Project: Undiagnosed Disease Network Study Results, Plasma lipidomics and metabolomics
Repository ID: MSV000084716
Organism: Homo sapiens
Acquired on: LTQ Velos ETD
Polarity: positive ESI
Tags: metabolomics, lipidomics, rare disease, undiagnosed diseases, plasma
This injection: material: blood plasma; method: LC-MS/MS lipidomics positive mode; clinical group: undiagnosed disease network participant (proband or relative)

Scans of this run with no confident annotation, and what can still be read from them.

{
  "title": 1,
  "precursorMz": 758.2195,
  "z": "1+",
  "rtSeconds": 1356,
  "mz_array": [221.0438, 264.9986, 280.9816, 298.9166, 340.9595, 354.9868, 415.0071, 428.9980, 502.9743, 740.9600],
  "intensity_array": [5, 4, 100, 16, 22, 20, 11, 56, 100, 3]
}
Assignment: Likely siloxane background ion. This scan alone may not settle the call. (p = 0.93)

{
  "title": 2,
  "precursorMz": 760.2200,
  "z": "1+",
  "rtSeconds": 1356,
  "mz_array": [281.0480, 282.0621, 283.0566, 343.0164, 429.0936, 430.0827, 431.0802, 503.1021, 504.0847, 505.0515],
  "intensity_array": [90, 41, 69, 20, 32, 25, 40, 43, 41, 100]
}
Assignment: Likely siloxane background ion. This scan alone may not settle the call. (p = 0.93)

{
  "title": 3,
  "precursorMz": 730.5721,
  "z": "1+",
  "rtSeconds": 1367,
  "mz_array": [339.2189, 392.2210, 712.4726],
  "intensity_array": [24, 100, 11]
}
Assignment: The ion is C41H81NO7P+. This scan alone may not settle the call.

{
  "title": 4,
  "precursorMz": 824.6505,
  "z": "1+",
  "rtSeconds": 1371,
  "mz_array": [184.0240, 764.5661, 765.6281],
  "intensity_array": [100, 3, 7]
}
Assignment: Tentative composition C48H91NO7P+.

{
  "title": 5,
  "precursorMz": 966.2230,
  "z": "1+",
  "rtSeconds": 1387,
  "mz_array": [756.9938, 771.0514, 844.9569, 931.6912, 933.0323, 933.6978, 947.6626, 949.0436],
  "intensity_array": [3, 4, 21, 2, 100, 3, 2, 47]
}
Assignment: Likely siloxane background ion. This scan alone may not settle the call. (p = 0.93)

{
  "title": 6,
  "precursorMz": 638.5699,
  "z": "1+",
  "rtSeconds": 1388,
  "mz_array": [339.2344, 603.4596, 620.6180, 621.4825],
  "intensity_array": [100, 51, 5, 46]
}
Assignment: Tentative composition C39H76NO5+. This scan alone may not settle the call.

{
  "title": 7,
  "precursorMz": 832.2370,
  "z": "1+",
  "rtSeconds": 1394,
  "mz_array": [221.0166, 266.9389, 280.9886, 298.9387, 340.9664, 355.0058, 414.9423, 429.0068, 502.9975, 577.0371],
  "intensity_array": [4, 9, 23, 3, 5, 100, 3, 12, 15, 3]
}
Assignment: Likely siloxane background ion. This scan alone may not settle the call. (p = 0.93)

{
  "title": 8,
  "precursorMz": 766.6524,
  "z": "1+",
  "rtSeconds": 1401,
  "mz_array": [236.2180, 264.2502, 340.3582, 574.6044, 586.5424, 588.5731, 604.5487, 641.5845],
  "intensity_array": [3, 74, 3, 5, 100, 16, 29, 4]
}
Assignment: Ion C46H88NO7+, likely [M+H-H2O]+ of C46H89NO8; structure open. This scan alone may not settle the call. (p = 0.91).
Peak formulas, by exact mass: 604.5487 = C35H74NO6+ (loss of C11H14O); 588.5731 = C39H74NO2+ (loss of C7H14O5); 586.5424 = C35H72NO5+ (loss of C11H16O2)

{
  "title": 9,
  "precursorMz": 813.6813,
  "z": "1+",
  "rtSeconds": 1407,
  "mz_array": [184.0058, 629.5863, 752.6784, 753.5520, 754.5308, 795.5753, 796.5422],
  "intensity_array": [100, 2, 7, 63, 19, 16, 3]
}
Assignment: Tentative composition C47H94N2O6P+. This scan alone may not settle the call.

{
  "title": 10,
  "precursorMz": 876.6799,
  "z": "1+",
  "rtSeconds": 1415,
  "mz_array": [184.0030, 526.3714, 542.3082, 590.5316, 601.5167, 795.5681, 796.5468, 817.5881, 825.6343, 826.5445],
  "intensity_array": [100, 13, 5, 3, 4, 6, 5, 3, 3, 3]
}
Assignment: Likely the lipid PC O-44:6 (C52H94NO7P, [M+H]+). This scan alone may not settle the call. (p = 0.75)

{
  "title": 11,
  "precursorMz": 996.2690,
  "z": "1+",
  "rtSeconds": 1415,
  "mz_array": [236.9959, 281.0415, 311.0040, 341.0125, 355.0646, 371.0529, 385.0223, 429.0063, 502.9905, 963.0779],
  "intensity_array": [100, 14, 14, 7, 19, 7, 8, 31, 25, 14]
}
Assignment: Likely siloxane background ion. This scan alone may not settle the call. (p = 0.93)

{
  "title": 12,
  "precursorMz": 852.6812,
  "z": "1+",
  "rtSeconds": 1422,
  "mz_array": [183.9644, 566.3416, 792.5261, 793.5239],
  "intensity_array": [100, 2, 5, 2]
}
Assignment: Tentative composition C50H95NO7P+. (p = 0.53).
Peak formulas, by exact mass: 183.9644 = C2H3NO7P+

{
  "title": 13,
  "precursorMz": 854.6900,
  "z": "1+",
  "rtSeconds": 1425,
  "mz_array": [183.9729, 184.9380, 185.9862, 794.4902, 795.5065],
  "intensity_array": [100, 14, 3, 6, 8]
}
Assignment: Tentative composition C50H95NO7P+. What was isolated is the M+2 isotope of that ion.

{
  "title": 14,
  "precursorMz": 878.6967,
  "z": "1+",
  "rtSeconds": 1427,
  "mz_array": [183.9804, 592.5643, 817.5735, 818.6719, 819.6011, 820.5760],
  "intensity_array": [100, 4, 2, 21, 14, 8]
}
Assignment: Tentative composition C52H97NO7P+. This scan alone may not settle the call.

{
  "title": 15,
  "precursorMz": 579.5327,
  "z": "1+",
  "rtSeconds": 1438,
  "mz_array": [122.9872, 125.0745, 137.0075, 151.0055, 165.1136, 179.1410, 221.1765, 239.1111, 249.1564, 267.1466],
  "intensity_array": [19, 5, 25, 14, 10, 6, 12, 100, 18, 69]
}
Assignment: The ion is C37H71O4+. This scan alone may not settle the call.

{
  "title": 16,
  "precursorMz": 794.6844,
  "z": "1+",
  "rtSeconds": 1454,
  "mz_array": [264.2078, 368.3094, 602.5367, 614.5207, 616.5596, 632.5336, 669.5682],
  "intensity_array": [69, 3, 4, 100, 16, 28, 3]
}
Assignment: The ion is C48H92NO7+. This scan alone may not settle the call. (p = 0.97).
Peak formulas, by exact mass: 632.5336 = C40H72O5+•; 602.5367 = C35H72NO6+ (loss of C13H20O); 264.2078 = C17H28O2+•

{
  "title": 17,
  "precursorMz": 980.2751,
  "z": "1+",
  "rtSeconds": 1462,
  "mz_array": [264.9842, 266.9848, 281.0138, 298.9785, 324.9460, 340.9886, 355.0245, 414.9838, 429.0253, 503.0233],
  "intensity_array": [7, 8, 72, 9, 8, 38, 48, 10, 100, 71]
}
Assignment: Likely siloxane background ion. This scan alone may not settle the call. (p = 0.93)

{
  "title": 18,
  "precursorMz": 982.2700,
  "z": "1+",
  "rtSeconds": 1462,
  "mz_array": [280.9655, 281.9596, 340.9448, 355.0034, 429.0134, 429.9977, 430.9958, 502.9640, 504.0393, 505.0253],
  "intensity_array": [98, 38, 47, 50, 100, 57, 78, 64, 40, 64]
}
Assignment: Likely siloxane background ion. This scan alone may not settle the call. (p = 0.93)

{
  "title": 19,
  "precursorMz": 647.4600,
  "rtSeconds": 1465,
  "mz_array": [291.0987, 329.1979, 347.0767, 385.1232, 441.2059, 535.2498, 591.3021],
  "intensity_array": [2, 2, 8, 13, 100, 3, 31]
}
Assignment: Tentative composition C42H64O3P+. This scan alone may not settle the call.

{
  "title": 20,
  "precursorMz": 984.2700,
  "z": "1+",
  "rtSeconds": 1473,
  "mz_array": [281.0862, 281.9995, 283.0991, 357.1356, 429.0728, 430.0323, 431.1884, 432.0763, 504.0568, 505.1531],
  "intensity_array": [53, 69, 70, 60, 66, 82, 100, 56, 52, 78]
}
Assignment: Likely siloxane background ion. This scan alone may not settle the call. (p = 0.93)

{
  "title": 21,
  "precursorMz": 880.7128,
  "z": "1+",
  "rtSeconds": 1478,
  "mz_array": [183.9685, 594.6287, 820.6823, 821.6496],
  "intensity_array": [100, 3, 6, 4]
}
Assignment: Tentative composition C52H99NO7P+. This scan alone may not settle the call. Some main peaks are unassigned, so the spectrum may be mixed.

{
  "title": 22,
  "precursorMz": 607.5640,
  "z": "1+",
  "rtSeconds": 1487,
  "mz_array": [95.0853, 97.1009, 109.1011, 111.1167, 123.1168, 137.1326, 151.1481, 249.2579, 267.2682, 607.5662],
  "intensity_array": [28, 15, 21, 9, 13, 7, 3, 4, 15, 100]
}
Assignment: The ion is C39H75O4+. (p = 1.00).
Peak formulas, by exact mass: 607.5662 = precursor; 267.2682 = C18H35O+; 249.2579 = C18H33+; 151.1481 = C11H19+; 137.1326 = C10H17+; 123.1168 = C9H15+; 111.1167 = C8H15+; 109.1011 = C8H13+; 97.1009 = C7H13+; 95.0853 = C7H11+

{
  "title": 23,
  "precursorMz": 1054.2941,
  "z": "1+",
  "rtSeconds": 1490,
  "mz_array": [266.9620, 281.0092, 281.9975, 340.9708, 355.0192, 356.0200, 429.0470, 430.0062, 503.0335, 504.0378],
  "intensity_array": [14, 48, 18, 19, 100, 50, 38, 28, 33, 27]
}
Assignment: Likely siloxane background ion. This scan alone may not settle the call. (p = 0.93)

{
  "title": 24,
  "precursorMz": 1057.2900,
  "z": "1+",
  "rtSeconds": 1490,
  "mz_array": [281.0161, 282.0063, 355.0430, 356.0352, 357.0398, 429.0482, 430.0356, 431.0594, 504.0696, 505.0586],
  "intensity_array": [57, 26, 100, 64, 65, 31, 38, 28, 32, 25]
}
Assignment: Likely siloxane background ion. This scan alone may not settle the call. (p = 0.93)

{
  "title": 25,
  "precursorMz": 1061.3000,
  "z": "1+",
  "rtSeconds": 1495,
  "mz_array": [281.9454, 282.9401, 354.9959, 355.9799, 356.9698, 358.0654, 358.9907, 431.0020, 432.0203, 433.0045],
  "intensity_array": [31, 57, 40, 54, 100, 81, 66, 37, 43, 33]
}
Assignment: Likely siloxane background ion. This scan alone may not settle the call. (p = 0.93)

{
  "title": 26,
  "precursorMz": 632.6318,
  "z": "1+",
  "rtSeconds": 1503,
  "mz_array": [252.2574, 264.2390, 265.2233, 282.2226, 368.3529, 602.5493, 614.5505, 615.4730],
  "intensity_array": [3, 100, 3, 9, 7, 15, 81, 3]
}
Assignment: The ion is C42H82NO2+. This scan alone may not settle the call. Some main peaks are unassigned, so the spectrum may be mixed.

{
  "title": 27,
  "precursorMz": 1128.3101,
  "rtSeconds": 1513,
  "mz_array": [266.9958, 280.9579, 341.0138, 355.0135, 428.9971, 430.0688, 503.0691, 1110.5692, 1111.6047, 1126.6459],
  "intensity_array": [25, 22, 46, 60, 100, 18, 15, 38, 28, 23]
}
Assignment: Likely siloxane background ion. This scan alone may not settle the call. (p = 0.93)

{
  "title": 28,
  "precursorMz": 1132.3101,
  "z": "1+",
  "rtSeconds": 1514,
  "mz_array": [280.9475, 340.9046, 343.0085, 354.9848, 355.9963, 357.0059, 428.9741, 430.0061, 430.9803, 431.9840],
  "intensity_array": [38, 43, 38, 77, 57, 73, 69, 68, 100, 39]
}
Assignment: Likely siloxane background ion. This scan alone may not settle the call. (p = 0.93)

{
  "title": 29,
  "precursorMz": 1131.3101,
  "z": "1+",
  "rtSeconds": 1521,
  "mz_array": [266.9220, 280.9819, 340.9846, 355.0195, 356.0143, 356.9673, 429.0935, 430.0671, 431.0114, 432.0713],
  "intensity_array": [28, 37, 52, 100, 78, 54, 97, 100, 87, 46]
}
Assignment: Likely siloxane background ion. This scan alone may not settle the call. (p = 0.93)

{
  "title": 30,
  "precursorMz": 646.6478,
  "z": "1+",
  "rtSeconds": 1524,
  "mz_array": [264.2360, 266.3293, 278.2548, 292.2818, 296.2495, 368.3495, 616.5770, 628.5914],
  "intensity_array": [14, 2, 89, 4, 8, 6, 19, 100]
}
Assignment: The ion is C43H84NO2+. This scan alone may not settle the call. Some main peaks are unassigned, so the spectrum may be mixed.
